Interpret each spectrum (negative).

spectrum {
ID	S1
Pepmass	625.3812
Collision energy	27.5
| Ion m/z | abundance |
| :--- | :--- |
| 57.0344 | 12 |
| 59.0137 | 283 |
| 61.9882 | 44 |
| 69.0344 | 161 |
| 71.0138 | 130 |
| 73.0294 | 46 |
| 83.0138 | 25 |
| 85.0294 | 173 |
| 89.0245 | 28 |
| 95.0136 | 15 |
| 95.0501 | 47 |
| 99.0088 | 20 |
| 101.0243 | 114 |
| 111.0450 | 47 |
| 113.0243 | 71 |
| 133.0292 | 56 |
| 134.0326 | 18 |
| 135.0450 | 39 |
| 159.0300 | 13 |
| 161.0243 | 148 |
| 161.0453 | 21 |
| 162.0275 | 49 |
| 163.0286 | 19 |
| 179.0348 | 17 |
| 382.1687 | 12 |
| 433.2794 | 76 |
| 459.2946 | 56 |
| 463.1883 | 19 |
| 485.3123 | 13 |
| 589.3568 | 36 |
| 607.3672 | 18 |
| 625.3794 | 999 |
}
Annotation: Best ion formula, uncertain: C30H57O13-. (p = 0.57).
Fragment ions: 625.3794 C30H57O13- precursor; 179.0348 C9H7O4-; 161.0453 C6H9O5-; 161.0243 C9H5O3-; 159.0300 C6H7O5-; 135.0450 C8H7O2-; 133.0292 C8H5O2-; 113.0243 C5H5O3-; 111.0450 C6H7O2-; 101.0243 C4H5O3-; 99.0088 C4H3O3-; 95.0501 C6H7O-; 95.0136 C5H3O2-; 89.0245 C3H5O3-; 85.0294 C4H5O2-; 83.0138 C4H3O2-; 73.0294 C3H5O2-; 71.0138 C3H3O2-; 69.0344 C4H5O-; 59.0137 C2H3O2-; 57.0344 C3H5O-

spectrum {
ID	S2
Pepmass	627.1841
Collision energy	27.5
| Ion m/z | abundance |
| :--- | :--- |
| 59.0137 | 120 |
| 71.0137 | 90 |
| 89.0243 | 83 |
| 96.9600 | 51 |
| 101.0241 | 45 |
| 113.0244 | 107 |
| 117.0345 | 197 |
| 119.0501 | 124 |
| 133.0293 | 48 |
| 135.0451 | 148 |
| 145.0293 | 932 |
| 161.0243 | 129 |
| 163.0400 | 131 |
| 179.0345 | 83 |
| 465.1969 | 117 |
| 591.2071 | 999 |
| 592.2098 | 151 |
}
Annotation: Neutral losses: HCl to 591.2071. Small ions: 119.0501 C8H7O-, 117.0345 C8H5O-, 113.0244 C5H5O3-, 89.0243 C3H5O3-, 71.0137 C3H3O2-, 59.0137 C2H3O2-.

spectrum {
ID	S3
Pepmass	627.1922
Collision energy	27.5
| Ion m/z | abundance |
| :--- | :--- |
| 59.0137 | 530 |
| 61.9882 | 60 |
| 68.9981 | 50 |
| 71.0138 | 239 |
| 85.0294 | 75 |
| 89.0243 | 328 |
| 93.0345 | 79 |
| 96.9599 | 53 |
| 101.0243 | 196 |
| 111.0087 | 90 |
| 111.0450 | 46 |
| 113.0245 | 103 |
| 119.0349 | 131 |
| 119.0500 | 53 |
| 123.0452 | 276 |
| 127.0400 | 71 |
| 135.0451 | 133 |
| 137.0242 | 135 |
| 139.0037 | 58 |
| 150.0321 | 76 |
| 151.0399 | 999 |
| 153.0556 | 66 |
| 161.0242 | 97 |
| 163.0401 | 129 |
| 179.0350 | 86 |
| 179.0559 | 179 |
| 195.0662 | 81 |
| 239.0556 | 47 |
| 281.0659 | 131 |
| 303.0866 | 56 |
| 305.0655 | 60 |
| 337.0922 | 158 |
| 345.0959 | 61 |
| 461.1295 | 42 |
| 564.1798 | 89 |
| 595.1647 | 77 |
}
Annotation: Best ion formula, uncertain: C28H35O16-. (p = 0.61).
Fragment ions: 195.0662 C10H11O4-; 179.0559 C6H11O6-; 179.0350 C9H7O4-; 163.0401 C9H7O3-; 161.0242 C9H5O3-; 153.0556 C8H9O3-; 151.0399 C8H7O3-; 137.0242 C7H5O3-; 135.0451 C8H7O2-; 127.0400 C6H7O3-; 123.0452 C7H7O2-; 119.0500 C8H7O-; 119.0349 C4H7O4-; 113.0245 C5H5O3-; 111.0450 C6H7O2-; 111.0087 C5H3O3-; 101.0243 C4H5O3-; 93.0345 C6H5O-; 89.0243 C3H5O3-; 85.0294 C4H5O2-; 71.0138 C3H3O2-; 68.9981 C3HO2-; 59.0137 C2H3O2-

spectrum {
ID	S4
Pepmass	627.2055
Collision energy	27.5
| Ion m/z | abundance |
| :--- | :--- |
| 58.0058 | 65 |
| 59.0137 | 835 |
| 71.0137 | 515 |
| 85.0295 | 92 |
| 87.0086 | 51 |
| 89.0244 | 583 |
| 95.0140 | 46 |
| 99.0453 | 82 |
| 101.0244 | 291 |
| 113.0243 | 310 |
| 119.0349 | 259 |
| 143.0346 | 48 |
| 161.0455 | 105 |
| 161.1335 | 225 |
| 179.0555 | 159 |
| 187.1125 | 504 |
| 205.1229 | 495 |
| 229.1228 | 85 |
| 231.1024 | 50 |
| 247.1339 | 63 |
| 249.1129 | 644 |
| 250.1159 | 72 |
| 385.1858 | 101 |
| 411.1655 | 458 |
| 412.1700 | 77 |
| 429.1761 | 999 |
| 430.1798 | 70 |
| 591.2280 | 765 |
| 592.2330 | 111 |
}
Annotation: Small ions: 161.1335 C12H17-, 113.0243 C5H5O3-, 101.0244 C4H5O3-, 99.0453 C5H7O2-, 89.0244 C3H5O3-, 87.0086 C3H3O3-, 85.0295 C4H5O2-, 71.0137 C3H3O2-, 59.0137 C2H3O2-. Often a marker: 113.0243 (hexuronic acid or hexose fragment), 89.0244 (lactate); isomers are possible.

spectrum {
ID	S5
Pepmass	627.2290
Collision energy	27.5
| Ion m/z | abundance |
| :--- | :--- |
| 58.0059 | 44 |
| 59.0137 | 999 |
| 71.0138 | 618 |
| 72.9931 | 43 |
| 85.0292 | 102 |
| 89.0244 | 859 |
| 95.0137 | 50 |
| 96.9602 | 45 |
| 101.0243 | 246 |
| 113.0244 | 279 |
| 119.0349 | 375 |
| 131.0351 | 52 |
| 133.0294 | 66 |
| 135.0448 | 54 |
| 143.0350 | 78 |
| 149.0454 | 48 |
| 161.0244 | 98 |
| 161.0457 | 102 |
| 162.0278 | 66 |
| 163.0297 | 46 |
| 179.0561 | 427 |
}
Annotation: Likely formula C28H38O13 ([M+HCOO]-, ion C29H39O15-). (p = 0.83).
Candidates for C28H38O13 [M+HCOO]-, with the chance of each: COc1cc(C(OC2OC(CO)C(O)C(O)C2O)C(C)Oc2c(OC)cc(C=CCO)cc2OC)cc(OC)c1O (in silico) 10%; other 90%
Fragment ions: 179.0561 C6H11O6-; 161.0457 C6H9O5-; 161.0244 C9H5O3-; 149.0454 C5H9O5-; 143.0350 C6H7O4-; 135.0448 C8H7O2-; 133.0294 C8H5O2-; 131.0351 C5H7O4-; 119.0349 C4H7O4-; 113.0244 C5H5O3-; 101.0243 C4H5O3-; 95.0137 C5H3O2-; 89.0244 C3H5O3-; 85.0292 C4H5O2-; 72.9931 C2HO3-; 71.0138 C3H3O2-; 59.0137 C2H3O2-

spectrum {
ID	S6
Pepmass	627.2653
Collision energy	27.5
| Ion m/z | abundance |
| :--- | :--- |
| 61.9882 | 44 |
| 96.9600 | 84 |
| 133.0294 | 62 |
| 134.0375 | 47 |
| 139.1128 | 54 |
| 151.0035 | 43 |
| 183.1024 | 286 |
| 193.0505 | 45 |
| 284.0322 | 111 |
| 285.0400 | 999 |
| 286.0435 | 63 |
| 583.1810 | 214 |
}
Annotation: Best ion formula, uncertain: C30H43O14-.

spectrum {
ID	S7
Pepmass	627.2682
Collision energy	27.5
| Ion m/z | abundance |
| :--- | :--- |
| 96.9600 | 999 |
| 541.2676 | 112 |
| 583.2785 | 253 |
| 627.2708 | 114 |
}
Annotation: Neutral losses: CO2 to 583.2785, C3H2O3 to 541.2676.

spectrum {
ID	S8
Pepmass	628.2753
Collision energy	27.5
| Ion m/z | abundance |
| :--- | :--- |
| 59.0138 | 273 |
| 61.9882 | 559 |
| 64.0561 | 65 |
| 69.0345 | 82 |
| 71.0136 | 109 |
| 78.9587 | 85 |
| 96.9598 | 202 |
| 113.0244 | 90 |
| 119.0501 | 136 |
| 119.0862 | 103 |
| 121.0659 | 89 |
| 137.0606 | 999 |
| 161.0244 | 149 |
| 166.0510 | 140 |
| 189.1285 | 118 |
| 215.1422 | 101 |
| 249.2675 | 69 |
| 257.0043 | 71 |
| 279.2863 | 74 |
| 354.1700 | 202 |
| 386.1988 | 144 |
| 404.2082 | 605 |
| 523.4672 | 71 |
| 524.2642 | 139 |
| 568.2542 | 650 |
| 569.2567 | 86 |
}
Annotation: Neutral losses: C2H4O2 to 568.2542. Small ions: 121.0659 C8H9O-, 119.0501 C8H7O-, 113.0244 C5H5O3-, 71.0136 C3H3O2-, 69.0345 C4H5O-, 59.0138 C2H3O2-.

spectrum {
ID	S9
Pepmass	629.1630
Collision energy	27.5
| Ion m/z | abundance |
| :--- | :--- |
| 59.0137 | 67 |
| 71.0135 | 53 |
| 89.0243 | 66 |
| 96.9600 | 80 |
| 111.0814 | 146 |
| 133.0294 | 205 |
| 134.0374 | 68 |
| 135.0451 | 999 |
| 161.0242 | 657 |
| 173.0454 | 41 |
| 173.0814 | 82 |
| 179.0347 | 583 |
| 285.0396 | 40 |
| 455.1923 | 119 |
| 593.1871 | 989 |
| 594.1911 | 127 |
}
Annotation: Neutral losses: HCl to 593.1871. Small ions: 111.0814 C7H11O-, 89.0243 C3H5O3-, 71.0135 C3H3O2-, 59.0137 C2H3O2-.

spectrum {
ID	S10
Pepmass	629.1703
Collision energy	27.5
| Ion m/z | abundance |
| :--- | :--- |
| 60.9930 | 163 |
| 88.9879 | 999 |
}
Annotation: Tentative formulas, best first: C20H38O20P- (89% of fragment height). Under C20H38O20P-: fragments: 88.9879 C2HO4-, 60.9930 CHO3-.

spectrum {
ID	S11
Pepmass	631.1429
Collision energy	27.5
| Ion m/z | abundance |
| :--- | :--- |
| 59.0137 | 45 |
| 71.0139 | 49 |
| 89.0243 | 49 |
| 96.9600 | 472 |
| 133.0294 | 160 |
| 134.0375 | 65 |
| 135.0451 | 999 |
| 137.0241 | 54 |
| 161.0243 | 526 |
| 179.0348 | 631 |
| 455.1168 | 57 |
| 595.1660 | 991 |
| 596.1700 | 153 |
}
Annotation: Likely formula C27H32O15 ([M+Cl]-, ion C27H32ClO15-). (p = 0.79).
Fragment ions: 179.0348 C9H7O4-; 161.0243 C9H5O3-; 137.0241 C7H5O3-; 135.0451 C8H7O2-; 133.0294 C8H5O2-; 89.0243 C3H5O3-; 71.0139 C3H3O2-; 59.0137 C2H3O2-

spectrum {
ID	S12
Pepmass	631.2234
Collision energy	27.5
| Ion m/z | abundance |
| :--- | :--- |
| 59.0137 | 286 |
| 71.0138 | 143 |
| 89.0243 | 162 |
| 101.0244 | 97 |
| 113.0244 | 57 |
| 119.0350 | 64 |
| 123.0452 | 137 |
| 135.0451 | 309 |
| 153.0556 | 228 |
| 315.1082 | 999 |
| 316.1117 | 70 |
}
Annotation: The ion at 315.1082 would be the monomer if this is a proton-bound dimer. Small ions: 153.0556 C8H9O3-, 123.0452 C7H7O2-, 113.0244 C5H5O3-, 101.0244 C4H5O3-, 89.0243 C3H5O3-, 71.0138 C3H3O2-, 59.0137 C2H3O2-. Often a marker: 89.0243 (lactate); isomers are possible.

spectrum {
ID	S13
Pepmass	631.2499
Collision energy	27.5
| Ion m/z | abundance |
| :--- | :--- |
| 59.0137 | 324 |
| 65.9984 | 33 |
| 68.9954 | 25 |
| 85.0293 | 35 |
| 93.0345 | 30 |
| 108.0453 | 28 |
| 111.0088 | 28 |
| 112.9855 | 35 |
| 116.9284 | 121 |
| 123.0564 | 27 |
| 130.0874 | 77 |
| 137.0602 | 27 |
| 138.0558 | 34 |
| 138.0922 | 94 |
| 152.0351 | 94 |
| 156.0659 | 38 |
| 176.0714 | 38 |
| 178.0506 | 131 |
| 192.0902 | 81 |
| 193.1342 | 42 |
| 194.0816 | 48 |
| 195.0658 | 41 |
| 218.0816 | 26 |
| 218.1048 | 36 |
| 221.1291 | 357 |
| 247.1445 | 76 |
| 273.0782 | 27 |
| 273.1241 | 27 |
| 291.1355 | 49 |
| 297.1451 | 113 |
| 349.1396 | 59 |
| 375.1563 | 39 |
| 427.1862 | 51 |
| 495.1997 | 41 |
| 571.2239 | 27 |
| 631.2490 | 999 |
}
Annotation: Small ions: 130.0874 C6H12NO2-, 123.0564 C6H7N2O-, 111.0088 C5H3O3-, 108.0453 C6H6NO-, 93.0345 C6H5O-, 85.0293 C4H5O2-, 59.0137 C2H3O2-.

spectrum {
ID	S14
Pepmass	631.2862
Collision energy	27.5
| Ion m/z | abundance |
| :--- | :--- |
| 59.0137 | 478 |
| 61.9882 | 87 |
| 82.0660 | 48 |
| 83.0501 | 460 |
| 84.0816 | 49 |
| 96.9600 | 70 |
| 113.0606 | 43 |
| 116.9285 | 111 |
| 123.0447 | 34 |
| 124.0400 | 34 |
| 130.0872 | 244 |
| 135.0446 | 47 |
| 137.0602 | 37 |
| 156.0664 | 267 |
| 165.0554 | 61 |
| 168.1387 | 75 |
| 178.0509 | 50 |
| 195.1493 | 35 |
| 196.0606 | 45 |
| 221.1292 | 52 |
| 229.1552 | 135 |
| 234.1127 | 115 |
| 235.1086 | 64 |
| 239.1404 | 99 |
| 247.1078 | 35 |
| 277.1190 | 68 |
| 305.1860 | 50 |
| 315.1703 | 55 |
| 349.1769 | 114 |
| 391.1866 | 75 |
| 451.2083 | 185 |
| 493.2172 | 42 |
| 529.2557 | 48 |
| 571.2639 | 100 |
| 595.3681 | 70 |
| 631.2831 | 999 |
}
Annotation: Small ions: 130.0872 C6H12NO2-, 84.0816 C5H10N-, 83.0501 C5H7O-, 82.0660 C5H8N-, 59.0137 C2H3O2-.

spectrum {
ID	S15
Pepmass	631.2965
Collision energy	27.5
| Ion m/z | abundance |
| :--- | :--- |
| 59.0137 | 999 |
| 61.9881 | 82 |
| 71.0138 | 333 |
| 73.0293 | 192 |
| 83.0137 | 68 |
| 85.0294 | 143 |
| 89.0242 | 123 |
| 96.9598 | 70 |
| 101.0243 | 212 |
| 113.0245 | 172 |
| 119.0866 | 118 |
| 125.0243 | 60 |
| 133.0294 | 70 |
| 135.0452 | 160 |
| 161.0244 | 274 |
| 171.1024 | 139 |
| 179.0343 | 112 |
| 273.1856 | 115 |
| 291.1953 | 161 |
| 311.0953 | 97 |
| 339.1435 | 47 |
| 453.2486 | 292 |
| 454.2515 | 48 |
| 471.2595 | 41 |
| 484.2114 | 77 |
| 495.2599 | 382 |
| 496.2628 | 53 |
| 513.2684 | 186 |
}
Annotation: Best ion formula, uncertain: C30H47O14-. (p = 0.78).
Fragment ions: 495.2599 C26H39O9-; 471.2595 C24H39O9-; 171.1024 C9H15O3-; 161.0244 C9H5O3-; 135.0452 C8H7O2-; 133.0294 C8H5O2-; 125.0243 C6H5O3-; 119.0866 C9H11-; 113.0245 C5H5O3-; 101.0243 C4H5O3-; 89.0242 C3H5O3-; 85.0294 C4H5O2-; 83.0137 C4H3O2-; 73.0293 C3H5O2-; 71.0138 C3H3O2-; 59.0137 C2H3O2-

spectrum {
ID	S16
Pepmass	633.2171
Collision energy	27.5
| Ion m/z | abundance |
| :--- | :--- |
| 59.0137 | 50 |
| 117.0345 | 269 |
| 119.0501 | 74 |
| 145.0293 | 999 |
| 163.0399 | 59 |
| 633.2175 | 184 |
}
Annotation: Tentative formulas, best first: C24H42O17P- (94% of fragment height). Under C24H42O17P-: main product ions: 163.0399 C9H7O3-, 145.0293 C9H5O2-, 119.0501 C8H7O-, 117.0345 C8H5O-, 59.0137 C2H3O2-.

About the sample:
Organism listed for the study: Osmanthus fragrans
Acquired on: Q Exactive
Data set: Reference metabolome of Osmanthus fragrans, several tissues, redundant spectra removed
